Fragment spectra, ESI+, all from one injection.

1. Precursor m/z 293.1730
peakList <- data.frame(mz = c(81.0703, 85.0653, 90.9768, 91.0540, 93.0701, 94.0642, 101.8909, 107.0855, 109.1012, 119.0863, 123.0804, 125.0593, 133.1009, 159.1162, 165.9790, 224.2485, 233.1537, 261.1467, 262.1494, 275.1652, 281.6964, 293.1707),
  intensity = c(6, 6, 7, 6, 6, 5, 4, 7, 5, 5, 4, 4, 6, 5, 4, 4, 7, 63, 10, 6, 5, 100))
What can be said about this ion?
Mass differences fit CH4O to 261.1467, C2H4O2 to 233.1537. Fragments with one fitting formula: 133.1009 C10H13+, 109.1012 C8H13+, 107.0855 C8H11+, 93.0701 C7H9+, 91.0540 C7H7+, 85.0653 C5H9O+, 81.0703 C6H9+. No confident formula. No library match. tR 504 s.

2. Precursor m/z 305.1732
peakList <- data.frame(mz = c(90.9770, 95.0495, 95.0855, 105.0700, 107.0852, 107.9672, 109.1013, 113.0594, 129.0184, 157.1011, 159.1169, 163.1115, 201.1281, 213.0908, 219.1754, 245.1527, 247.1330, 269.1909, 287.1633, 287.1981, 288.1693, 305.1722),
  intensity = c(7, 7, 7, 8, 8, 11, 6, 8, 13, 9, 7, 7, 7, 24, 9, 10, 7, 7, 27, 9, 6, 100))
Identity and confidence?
Mass differences fit H2O to 287.1633, C2H4O2 to 245.1527, C6H10O4 to 159.1169. Ranked ion formulas (unconfirmed): C18H25O4+ (score 0.83, explains 73%). Under C18H25O4+: fragments: 287.1633 C18H23O3+, 247.1330 C15H19O3+, 245.1527 C16H21O2+, 219.1754 C15H23O+, 201.1281 C14H17O+, 163.1115 C11H15O+, 159.1169 C12H15+, 157.1011 C12H13+, 129.0184 C5H5O4+, 113.0594 C6H9O2+, 109.1013 C8H13+, 107.0852 C8H11+, 105.0700 C8H9+, 95.0855 C7H11+, 95.0495 C6H7O+. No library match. tR 505 s.

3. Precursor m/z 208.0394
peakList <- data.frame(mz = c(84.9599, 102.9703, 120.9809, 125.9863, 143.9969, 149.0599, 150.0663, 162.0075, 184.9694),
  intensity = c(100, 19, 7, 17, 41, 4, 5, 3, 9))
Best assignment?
Reads as calcium adduct ion (CaC7H10N3O2+). tR 505 s.

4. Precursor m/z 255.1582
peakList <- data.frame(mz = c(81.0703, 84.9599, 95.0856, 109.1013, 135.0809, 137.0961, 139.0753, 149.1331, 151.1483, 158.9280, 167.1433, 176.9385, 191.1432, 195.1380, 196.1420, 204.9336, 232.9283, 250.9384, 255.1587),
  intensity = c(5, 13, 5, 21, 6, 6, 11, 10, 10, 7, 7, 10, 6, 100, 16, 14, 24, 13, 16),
  label = c("C6H9+ (C8H14O4 lost)", NA, "C7H11+ (C7H12O4 lost)", "C8H13+ (C6H10O4 lost)", "C9H11O+ (C5H12O3 lost)", "C9H13O+ (C5H10O3 lost)", "C8H11O2+ (C6H12O2 lost)", "C11H17+ (C3H6O4 lost)", "C11H19+ (C3H4O4 lost)", NA, "C11H19O+ (C3H4O3 lost)", NA, "C13H19O+ (CH2O2 + H2O lost)", "C12H19O2+ (C2H4O2 lost)", NA, NA, NA, NA, "C14H23O4+ precursor"))
What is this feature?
C14H23O4+; most likely C14H22O4 as [M+H]+. No structure assigned. tR 506 s.

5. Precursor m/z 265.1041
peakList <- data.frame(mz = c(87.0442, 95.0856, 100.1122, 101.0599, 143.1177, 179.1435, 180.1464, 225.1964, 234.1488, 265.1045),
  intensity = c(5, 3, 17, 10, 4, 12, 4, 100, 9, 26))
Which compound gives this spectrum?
Fragments with one fitting formula: 100.1122 C6H14N+, 87.0442 C4H7O2+. No confident formula. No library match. tR 506 s.

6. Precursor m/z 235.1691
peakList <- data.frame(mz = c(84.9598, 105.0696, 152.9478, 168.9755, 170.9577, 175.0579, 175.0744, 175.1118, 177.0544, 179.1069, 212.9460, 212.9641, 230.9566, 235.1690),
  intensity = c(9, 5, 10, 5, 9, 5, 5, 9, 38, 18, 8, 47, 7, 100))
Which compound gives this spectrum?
The ion is C15H23O2+. A better scan would help confirm this. tR 507 s.

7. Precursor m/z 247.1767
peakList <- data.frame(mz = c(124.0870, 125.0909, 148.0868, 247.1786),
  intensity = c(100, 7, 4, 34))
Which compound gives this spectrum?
Best ion formula, uncertain: C13H24N2NaO+. This ion alone may not settle the call. tR 507 s.

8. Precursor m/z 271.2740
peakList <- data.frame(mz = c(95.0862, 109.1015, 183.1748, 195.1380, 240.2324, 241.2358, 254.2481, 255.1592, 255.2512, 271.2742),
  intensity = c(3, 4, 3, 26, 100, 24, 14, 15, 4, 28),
  label = c(NA, NA, NA, NA, "C15H30NO+ (CH5N lost)", NA, "C16H32NO+ (NH3 lost)", NA, NA, "C16H35N2O+ precursor"))
What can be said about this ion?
C16H35N2O+; most likely C16H34N2O as [M+H]+. No structure assigned. tR 507 s.
Candidates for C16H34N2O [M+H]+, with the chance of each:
- N-[3-(methylamino)propyl]dodecanamide, CCCCCCCCCCCC(=O)NCCCNC: 0.16
- N-(3-aminopropyl)-N-methyldodecanamide, CCCCCCCCCCCC(=O)N(C)CCCN: 0.08
- other: 0.76

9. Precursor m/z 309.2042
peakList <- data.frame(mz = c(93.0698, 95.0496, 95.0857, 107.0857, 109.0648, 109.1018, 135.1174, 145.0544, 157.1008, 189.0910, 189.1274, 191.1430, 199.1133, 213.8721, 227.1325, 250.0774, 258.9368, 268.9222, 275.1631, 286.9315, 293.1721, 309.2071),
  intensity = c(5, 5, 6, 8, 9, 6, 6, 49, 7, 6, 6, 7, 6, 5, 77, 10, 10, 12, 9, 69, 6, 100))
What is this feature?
Fragments with one fitting formula: 109.1018 C8H13+, 107.0857 C8H11+, 95.0857 C7H11+, 95.0496 C6H7O+, 93.0698 C7H9+. No confident formula. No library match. tR 508 s.

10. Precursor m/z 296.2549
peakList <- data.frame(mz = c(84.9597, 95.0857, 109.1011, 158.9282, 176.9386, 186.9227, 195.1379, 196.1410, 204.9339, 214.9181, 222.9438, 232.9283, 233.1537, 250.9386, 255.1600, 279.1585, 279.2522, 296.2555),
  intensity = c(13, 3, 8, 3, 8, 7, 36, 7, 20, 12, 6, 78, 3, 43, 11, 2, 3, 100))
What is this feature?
Reads as inorganic or metal-containing ion. tR 509 s.

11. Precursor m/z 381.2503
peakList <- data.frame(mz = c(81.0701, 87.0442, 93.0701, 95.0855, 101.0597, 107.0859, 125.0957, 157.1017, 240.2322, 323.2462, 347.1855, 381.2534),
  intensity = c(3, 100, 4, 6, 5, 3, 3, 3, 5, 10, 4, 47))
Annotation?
Fragments with one fitting formula: 95.0855 C7H11+, 87.0442 C4H7O2+. Ranked ion formulas (unconfirmed): C19H33N4O4+ (score 0.14, explains 83%). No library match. tR 512 s.

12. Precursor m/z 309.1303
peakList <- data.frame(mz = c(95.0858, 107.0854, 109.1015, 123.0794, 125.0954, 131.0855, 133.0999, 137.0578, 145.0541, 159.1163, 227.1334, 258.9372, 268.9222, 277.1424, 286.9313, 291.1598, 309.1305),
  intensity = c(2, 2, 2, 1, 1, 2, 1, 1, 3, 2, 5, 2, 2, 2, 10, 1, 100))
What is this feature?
Best ion formula, uncertain: C14H22NaO6+. A better scan would help confirm this. tR 513 s.

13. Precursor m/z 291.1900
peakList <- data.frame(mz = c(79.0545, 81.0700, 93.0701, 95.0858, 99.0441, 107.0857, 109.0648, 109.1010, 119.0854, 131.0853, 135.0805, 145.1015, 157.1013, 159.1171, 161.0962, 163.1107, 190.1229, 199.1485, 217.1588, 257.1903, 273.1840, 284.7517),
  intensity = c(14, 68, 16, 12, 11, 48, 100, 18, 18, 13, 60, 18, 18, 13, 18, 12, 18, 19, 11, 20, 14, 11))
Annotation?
Fragments with one fitting formula: 159.1171 C12H15+, 157.1013 C12H13+, 145.1015 C11H13+, 131.0853 C10H11+, 119.0854 C9H11+, 109.1010 C8H13+, 107.0857 C8H11+, 95.0858 C7H11+, 93.0701 C7H9+, 81.0700 C6H9+, 79.0545 C6H7+. Ranked ion formulas (unconfirmed): C13H27N2O5+ (score 0.22, explains 83%). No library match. tR 513 s.

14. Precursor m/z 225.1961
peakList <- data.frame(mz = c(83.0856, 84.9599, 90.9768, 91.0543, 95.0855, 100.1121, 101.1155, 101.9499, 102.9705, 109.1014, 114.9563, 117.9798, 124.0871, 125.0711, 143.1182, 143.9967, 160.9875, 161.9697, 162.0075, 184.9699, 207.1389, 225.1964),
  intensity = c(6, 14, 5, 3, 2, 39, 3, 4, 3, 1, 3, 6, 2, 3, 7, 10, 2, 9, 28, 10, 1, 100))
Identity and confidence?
Likely Dicyclohexylurea, O=C(NC1CCCCC1)NC1CCCCC1 (C13H24N2O, [M+H]+). tR 515 s.

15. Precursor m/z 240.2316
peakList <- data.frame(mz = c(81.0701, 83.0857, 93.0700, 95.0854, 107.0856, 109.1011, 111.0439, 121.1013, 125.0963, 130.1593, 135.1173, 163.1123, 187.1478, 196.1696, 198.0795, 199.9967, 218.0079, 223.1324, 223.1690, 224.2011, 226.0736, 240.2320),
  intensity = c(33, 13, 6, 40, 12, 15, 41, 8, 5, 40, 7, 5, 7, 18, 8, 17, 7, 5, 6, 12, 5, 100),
  label = c("C6H9+ (C9H21NO lost)", "C6H11+ (C9H19NO lost)", "C7H9+ (C8H21NO lost)", "C7H11+ (C8H19NO lost)", "C8H11+ (C7H19NO lost)", "C8H13+ (C7H17NO lost)", NA, "C9H13+ (C6H17NO lost)", "C8H13O+ (C7H17N lost)", "C8H20N+ (C7H10O lost)", NA, NA, NA, "C12H22NO+ (C3H8 lost)", NA, NA, NA, NA, NA, "C14H26NO+ (CH4 lost)", NA, "C15H30NO+ precursor"))
Identity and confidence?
Best ion formula, uncertain: C15H30NO+. tR 515 s.

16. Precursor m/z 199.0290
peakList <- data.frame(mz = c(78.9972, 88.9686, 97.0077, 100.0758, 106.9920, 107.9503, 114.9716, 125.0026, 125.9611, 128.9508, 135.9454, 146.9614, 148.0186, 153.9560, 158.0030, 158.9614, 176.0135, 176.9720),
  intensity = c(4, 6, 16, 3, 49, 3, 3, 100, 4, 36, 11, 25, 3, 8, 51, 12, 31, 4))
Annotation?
Reads as inorganic or metal-containing ion. A better scan would help confirm this. tR 516 s.

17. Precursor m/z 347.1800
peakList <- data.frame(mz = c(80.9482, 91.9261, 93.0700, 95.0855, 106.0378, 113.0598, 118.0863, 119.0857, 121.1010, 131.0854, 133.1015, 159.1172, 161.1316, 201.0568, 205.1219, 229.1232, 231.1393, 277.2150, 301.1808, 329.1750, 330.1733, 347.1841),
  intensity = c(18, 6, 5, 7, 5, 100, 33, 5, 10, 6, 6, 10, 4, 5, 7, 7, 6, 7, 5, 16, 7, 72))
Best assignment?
Fragments with one fitting formula: 159.1172 C12H15+, 133.1015 C10H13+, 131.0854 C10H11+, 121.1010 C9H13+, 119.0857 C9H11+, 118.0863 C5H12NO2+, 95.0855 C7H11+. No confident formula. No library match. tR 518 s.

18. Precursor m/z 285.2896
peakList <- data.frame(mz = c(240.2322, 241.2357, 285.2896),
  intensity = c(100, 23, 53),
  label = c("C15H30NO+ (C2H7N lost)", NA, "C17H37N2O+ precursor"))
Best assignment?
[M+H]+ of C17H36N2O; probably N-[3-(Dimethylamino)propyl]dodecanamide, CCCCCCCCCCCC(=O)NCCCN(C)C or a near isomer. Likely class: Fatty Acyls. tR 519 s.
Candidates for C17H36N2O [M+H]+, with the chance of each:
- N-[3-(Dimethylamino)propyl]dodecanamide, CCCCCCCCCCCC(=O)NCCCN(C)C: 0.90
- other: 0.10

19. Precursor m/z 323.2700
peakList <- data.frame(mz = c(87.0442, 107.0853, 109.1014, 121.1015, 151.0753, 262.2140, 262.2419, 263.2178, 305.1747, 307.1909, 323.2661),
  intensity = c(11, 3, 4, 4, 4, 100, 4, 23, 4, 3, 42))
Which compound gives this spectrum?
Best ion formula, uncertain: C19H35N2O2+. tR 519 s.

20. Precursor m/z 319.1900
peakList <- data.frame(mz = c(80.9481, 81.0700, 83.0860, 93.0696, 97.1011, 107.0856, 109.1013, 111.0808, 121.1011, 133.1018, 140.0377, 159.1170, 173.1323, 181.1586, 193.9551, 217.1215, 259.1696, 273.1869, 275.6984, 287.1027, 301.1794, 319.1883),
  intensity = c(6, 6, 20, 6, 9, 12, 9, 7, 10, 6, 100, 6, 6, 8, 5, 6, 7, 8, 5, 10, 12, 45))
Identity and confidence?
The ion is C19H27O4+. A better scan would help confirm this. tR 520 s.

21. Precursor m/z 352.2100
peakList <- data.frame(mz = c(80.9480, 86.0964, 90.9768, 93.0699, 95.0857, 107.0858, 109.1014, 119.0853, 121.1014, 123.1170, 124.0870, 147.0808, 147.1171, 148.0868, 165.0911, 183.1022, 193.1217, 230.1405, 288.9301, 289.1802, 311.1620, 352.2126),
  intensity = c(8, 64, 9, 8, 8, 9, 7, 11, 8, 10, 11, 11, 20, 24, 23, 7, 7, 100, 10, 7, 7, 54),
  label = c(NA, NA, NA, "C7H9+", "C7H11+", "C8H11+", "C8H13+", "C9H11+", "C9H13+", "C9H15+", NA, "C10H11O+", "C11H15+", NA, "C10H13O2+ (C9H17NO3 lost)", "C10H15O3+ (C9H15NO2 lost)", "C12H17O2+ (C7H13NO3 lost)", "C11H20NO4+ (C8H10O lost)", NA, "C18H25O3+ (CH5NO2 lost)", NA, "C19H30NO5+ precursor"))
Identity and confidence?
Best ion formula, uncertain: C19H30NO5+. A better scan would help confirm this. tR 520 s.

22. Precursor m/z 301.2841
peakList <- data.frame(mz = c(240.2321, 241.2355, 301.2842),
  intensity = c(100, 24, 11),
  label = c("C15H30NO+ (C2H7NO lost)", NA, "C17H37N2O2+ precursor"))
What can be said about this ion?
[M+H]+ of C17H36N2O2; probably lauramidopropyl dimethylamine oxide, CCCCCCCCCCCC(=O)NCCC[N+](C)(C)[O-] or a near isomer. Likely class: Fatty Acyls. tR 521 s.
Candidates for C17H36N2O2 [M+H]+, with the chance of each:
- lauramidopropyl dimethylamine oxide, CCCCCCCCCCCC(=O)NCCC[N+](C)(C)[O-]: 0.76
- other: 0.24

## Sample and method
Source given for the study: environmental samples
MS platform: Q Exactive
Preparation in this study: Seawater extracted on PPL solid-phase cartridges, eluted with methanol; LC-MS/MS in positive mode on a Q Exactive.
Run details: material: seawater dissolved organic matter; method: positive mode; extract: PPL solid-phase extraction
Study: Marine DOM Hawaii K-Bay Survey
